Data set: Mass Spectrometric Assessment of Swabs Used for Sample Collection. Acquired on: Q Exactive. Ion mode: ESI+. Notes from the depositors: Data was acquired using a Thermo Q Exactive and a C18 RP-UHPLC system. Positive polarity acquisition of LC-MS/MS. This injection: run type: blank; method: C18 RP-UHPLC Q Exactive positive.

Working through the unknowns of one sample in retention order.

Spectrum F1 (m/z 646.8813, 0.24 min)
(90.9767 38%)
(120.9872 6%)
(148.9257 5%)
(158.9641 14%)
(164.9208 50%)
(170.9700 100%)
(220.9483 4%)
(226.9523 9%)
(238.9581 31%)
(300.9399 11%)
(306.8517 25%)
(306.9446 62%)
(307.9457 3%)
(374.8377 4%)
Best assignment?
Reads as inorganic or metal-containing ion.

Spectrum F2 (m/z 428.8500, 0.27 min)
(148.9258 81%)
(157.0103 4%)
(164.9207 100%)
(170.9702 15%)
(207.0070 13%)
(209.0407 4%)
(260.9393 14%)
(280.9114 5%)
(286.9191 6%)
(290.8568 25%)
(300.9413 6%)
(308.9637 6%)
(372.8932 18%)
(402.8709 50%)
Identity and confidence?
Reads as inorganic or metal-containing ion.

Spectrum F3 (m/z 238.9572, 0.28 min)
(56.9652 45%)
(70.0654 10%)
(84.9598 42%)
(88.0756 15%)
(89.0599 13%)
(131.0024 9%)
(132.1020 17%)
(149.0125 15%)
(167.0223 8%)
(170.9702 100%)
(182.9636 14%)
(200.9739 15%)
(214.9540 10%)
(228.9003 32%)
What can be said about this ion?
No annotation.

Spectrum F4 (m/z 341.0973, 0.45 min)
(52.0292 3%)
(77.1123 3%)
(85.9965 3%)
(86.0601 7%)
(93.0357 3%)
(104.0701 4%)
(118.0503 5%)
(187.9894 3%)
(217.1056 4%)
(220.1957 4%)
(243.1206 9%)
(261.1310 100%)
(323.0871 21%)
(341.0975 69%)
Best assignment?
Tentative composition C10H23NaO9P+.
Candidates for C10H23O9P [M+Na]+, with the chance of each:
10% O=P(O)(O)OCCOCCOCCOCCOCCO (in silico)
90% something else
Assigned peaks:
341.0975: C10H23NaO9P+ (precursor)
323.0871: C10H21NaO8P+ loss of H2O
261.1310: C10H22NaO6+ loss of HPO3
243.1206: C10H20NaO5+ loss of H3PO4
217.1056: C8H18NaO5+

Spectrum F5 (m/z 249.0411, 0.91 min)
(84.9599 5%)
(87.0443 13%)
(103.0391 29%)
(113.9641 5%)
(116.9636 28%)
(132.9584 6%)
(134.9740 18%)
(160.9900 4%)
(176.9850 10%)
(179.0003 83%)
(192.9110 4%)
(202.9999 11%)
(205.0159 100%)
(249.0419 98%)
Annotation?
Reads as iron adduct ion (FeC8H17O5+).

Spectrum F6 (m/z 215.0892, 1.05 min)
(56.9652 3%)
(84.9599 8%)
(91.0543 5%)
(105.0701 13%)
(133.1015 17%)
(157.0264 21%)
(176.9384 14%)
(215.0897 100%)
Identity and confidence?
Low-mass fragments fit 105.0701 C8H9+, 91.0543 C7H7+.

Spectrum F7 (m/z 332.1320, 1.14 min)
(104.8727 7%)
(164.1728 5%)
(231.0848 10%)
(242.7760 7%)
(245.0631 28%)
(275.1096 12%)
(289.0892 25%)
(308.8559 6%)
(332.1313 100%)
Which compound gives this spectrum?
Formula candidates: C18H22NO3S+ (score 0.21, explains 63%); C12H23NNaO8+ (score 0.13, explains 63%).

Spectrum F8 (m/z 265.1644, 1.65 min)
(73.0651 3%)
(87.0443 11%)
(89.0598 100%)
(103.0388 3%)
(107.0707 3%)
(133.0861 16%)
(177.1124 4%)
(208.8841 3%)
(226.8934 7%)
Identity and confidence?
Tentative composition C12H25O6+.
Candidates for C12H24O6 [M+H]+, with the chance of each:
30% 18-Crown-6, C1COCCOCCOCCOCCOCCO1
70% something else
Assigned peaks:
89.0598: C4H9O2+
87.0443: C4H7O2+

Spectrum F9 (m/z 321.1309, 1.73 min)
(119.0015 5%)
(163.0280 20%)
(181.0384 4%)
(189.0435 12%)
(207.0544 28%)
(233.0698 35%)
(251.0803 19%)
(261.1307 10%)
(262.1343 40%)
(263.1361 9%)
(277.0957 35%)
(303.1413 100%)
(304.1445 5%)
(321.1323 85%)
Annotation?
The ion is C12H26KO7+. Another ion of the same compound would help confirm this.

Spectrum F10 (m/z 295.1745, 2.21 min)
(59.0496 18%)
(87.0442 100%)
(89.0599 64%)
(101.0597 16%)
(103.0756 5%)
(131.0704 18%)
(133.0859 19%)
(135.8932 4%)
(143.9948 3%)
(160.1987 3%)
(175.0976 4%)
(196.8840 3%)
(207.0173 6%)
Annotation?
Likely formula C13H26O7 ([M+H]+, ion C13H27O7+).
Candidates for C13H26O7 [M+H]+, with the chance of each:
18% COCCOCCOCCOCCOCCC(=O)OC
82% something else
Assigned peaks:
131.0704: C6H11O3+
103.0756: C5H11O2+
101.0597: C5H9O2+
89.0599: C4H9O2+
87.0442: C4H7O2+
59.0496: C3H7O+

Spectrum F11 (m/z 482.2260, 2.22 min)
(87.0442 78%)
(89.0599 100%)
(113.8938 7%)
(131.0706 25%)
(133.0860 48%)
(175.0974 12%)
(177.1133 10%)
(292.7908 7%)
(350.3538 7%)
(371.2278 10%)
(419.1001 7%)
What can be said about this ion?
Low-mass fragments fit 131.0706 C6H11O3+, 89.0599 C4H9O2+, 87.0442 C4H7O2+.

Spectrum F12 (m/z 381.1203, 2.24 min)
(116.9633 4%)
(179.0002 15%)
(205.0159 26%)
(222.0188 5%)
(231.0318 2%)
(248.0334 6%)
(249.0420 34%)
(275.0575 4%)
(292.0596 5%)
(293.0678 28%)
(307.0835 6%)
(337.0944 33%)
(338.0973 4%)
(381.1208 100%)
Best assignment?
Formula candidates: C13H28NaO7P2+ (score 0.11, explains 89%).

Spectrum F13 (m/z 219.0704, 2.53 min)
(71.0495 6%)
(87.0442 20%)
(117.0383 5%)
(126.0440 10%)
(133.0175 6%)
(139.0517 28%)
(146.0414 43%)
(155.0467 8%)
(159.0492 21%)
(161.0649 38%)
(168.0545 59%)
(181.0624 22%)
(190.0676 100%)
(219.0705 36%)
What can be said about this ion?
Precursor loses C2H4O2 to 159.0492. Low-mass fragments fit 87.0442 C4H7O2+, 71.0495 C4H7O+.

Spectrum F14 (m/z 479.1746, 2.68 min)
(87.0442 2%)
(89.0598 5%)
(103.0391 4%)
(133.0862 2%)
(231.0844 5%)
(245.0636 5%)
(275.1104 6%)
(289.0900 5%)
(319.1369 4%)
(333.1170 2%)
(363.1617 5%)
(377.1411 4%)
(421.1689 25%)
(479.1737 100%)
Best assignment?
Formula candidates: C25H27N4O4S+ (score 0.17, explains 89%); C24H31O8S+ (score 0.12, explains 89%); C18H32NaO13+ (score 0.11, explains 88%). Low-mass fragments fit 103.0391 C4H7O3+, 89.0598 C4H9O2+, 87.0442 C4H7O2+.

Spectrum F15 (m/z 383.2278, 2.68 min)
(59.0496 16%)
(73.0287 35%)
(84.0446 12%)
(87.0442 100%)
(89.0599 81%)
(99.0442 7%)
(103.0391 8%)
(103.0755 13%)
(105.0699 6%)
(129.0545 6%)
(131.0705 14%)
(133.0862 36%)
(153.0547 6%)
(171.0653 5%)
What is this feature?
Tentative composition C17H35O9+.
Assigned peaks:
171.0653: C8H11O4+
153.0547: C8H9O3+
131.0705: C6H11O3+
129.0545: C6H9O3+
105.0699: C8H9+
103.0755: C5H11O2+
103.0391: C4H7O3+
99.0442: C5H7O2+
89.0599: C4H9O2+
87.0442: C4H7O2+
73.0287: C3H5O2+
59.0496: C3H7O+

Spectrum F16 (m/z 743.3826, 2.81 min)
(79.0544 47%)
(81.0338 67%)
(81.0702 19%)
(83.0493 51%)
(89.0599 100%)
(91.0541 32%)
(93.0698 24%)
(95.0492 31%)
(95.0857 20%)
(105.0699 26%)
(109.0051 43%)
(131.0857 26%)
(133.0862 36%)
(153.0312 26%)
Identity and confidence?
Formula candidates: C35H60NaO15+ (score 0.33, explains 100%). Low-mass fragments fit 131.0857 C10H11+, 105.0699 C8H9+, 95.0857 C7H11+, 95.0492 C6H7O+, 93.0698 C7H9+, 91.0541 C7H7+, 89.0599 C4H9O2+, 83.0493 C5H7O+, 81.0702 C6H9+, 81.0338 C5H5O+, 79.0544 C6H7+.

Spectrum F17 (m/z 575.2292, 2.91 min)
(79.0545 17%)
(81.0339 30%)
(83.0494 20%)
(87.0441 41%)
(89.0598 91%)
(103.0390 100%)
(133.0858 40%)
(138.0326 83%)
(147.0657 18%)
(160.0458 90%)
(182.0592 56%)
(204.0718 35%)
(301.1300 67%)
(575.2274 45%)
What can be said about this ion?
Low-mass fragments fit 147.0657 C6H11O4+, 103.0390 C4H7O3+, 89.0598 C4H9O2+, 87.0441 C4H7O2+, 83.0494 C5H7O+, 81.0339 C5H5O+, 79.0545 C6H7+.

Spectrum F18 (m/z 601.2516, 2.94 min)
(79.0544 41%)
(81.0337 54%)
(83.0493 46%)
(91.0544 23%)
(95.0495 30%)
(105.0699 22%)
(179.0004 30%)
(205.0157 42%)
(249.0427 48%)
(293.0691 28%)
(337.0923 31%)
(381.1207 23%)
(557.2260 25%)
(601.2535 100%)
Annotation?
Formula candidates: C32H38N2NaO8+ (score 0.11, explains 95%). Low-mass fragments fit 105.0699 C8H9+, 95.0495 C6H7O+, 91.0544 C7H7+, 83.0493 C5H7O+, 81.0337 C5H5O+, 79.0544 C6H7+.

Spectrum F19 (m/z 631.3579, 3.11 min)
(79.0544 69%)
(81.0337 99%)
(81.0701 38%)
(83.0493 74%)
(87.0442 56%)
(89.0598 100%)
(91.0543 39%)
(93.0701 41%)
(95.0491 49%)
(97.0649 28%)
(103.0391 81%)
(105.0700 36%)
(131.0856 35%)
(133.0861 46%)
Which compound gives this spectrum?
Formula candidates: C34H51N2O9+ (score 0.17, explains 100%). Low-mass fragments fit 131.0856 C10H11+, 105.0700 C8H9+, 103.0391 C4H7O3+, 97.0649 C6H9O+, 95.0491 C6H7O+, 93.0701 C7H9+, 91.0543 C7H7+, 89.0598 C4H9O2+, 87.0442 C4H7O2+, 83.0493 C5H7O+, 81.0701 C6H9+, 81.0337 C5H5O+, 79.0544 C6H7+.

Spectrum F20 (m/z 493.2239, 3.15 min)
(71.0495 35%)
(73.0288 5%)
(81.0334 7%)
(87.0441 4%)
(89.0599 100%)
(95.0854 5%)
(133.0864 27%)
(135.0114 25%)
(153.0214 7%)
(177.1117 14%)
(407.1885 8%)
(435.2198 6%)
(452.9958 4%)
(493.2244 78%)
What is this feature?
Low-mass fragments fit 89.0599 C4H9O2+, 81.0334 C5H5O+, 71.0495 C4H7O+.

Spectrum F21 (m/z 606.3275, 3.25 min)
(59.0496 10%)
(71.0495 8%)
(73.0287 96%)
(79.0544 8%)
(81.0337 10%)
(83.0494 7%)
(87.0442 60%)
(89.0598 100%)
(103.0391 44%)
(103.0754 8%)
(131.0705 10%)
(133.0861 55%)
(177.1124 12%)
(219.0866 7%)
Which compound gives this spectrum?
Formula candidates: C32H48NO10+ (score 0.79, explains 100%). If right, neutral C32H44O10, [M+NH4]+. Under C32H48NO10+: main product ions: 219.0866 C9H15O6+, 131.0705 C6H11O3+, 103.0754 C5H11O2+, 103.0391 C4H7O3+, 89.0598 C4H9O2+, 87.0442 C4H7O2+, 83.0494 C5H7O+, 81.0337 C5H5O+, 79.0544 C6H7+, 73.0287 C3H5O2+, 71.0495 C4H7O+, 59.0496 C3H7O+.

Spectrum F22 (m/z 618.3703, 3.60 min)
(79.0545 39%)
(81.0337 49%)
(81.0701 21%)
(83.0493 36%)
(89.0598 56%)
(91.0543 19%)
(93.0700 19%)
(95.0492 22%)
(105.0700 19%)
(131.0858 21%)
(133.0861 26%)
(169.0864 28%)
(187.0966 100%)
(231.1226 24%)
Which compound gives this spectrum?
Tentative composition C27H56NO14+. This spectrum alone may not be enough to confirm it.
Assigned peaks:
231.1226: C11H19O5+
187.0966: C9H15O4+
169.0864: C9H13O3+
131.0858: C10H11+
105.0700: C8H9+
95.0492: C6H7O+
93.0700: C7H9+
91.0543: C7H7+
89.0598: C4H9O2+
83.0493: C5H7O+
81.0701: C6H9+
81.0337: C5H5O+
79.0545: C6H7+

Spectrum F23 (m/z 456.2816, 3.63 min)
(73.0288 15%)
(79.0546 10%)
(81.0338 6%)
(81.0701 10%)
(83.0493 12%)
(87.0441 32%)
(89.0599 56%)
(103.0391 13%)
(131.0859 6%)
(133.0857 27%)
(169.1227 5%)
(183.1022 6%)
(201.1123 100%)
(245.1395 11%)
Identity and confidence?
Likely formula C20H38O10 ([M+NH4]+, ion C20H42NO10+). This scan alone may not settle the call.
Candidates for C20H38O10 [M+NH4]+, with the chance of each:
15% O=C(O)CCCCCCC(=O)OCCOCCOCCOCCOCCOCCO (in silico)
85% something else
Assigned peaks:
245.1395: C12H21O5+
201.1123: C10H17O4+
183.1022: C10H15O3+
169.1227: C10H17O2+
131.0859: C10H11+
103.0391: C4H7O3+
89.0599: C4H9O2+
87.0441: C4H7O2+
83.0493: C5H7O+
81.0701: C6H9+
81.0338: C5H5O+
79.0546: C6H7+
73.0288: C3H5O2+

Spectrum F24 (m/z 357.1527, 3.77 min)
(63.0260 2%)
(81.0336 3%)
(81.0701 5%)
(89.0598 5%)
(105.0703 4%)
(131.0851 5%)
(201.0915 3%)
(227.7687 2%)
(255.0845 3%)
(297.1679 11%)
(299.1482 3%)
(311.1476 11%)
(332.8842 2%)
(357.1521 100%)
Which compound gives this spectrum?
Formula candidates: C21H25O3S+ (score 0.11, explains 67%). Precursor loses CH2O2 to 311.1476. Low-mass fragments fit 105.0703 C8H9+, 89.0598 C4H9O2+, 81.0701 C6H9+, 81.0336 C5H5O+.

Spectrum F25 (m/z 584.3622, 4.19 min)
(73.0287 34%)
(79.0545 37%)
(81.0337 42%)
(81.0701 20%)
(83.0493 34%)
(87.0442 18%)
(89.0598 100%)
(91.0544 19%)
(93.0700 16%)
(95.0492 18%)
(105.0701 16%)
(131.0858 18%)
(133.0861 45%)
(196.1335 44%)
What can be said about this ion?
Formula candidates: C31H54NO7S+ (score 0.36, explains 97%). Low-mass fragments fit 131.0858 C10H11+, 105.0701 C8H9+, 95.0492 C6H7O+, 93.0700 C7H9+, 91.0544 C7H7+, 89.0598 C4H9O2+, 87.0442 C4H7O2+, 83.0493 C5H7O+, 81.0701 C6H9+, 81.0337 C5H5O+, 79.0545 C6H7+, 73.0287 C3H5O2+.

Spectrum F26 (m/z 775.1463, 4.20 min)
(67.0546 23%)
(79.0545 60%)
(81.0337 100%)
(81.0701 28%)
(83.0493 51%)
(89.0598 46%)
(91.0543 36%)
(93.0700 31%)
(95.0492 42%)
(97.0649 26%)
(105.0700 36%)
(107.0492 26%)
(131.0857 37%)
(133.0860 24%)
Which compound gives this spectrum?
Low-mass fragments fit 131.0857 C10H11+, 107.0492 C7H7O+, 105.0700 C8H9+, 97.0649 C6H9O+, 95.0492 C6H7O+, 93.0700 C7H9+, 91.0543 C7H7+, 89.0598 C4H9O2+, 83.0493 C5H7O+, 81.0701 C6H9+, 81.0337 C5H5O+, 79.0545 C6H7+, 67.0546 C5H7+.

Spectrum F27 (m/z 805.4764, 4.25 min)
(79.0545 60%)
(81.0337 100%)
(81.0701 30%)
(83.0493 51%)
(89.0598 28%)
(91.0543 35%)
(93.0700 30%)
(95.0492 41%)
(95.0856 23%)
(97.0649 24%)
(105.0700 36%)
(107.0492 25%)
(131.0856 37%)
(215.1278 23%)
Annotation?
Low-mass fragments fit 131.0856 C10H11+, 107.0492 C7H7O+, 105.0700 C8H9+, 97.0649 C6H9O+, 95.0856 C7H11+, 95.0492 C6H7O+, 93.0700 C7H9+, 91.0543 C7H7+, 89.0598 C4H9O2+, 83.0493 C5H7O+, 81.0701 C6H9+, 81.0337 C5H5O+, 79.0545 C6H7+.

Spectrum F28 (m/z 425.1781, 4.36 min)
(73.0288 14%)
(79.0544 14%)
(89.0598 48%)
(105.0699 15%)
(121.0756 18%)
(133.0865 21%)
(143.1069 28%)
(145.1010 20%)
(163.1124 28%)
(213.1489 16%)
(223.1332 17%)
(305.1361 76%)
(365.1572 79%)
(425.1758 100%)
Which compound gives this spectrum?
Formula candidates: C19H30NaO9+ (score 0.26, explains 92%); C17H25N6O7+ (score 0.26, explains 97%). Precursor loses C2H4O2 to 365.1572. Low-mass fragments fit 163.1124 C11H15O+, 145.1010 C11H13+, 143.1069 C8H15O2+, 121.0756 C7H9N2+, 105.0699 C8H9+, 89.0598 C4H9O2+, 79.0544 C6H7+, 73.0288 C3H5O2+.

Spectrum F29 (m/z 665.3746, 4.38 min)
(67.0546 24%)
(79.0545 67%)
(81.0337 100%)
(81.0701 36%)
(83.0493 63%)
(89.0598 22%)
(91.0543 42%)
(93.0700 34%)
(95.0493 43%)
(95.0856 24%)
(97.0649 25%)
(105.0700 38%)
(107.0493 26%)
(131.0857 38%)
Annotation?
Likely formula C30H58O14 ([M+Na]+, ion C30H58NaO14+). Another ion of the same compound would help confirm this.
Assigned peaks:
131.0857: C10H11+
107.0493: C7H7O+
105.0700: C8H9+
97.0649: C6H9O+
95.0856: C7H11+
95.0493: C6H7O+
93.0700: C7H9+
91.0543: C7H7+
89.0598: C4H9O2+
83.0493: C5H7O+
81.0701: C6H9+
81.0337: C5H5O+
79.0545: C6H7+
67.0546: C5H7+
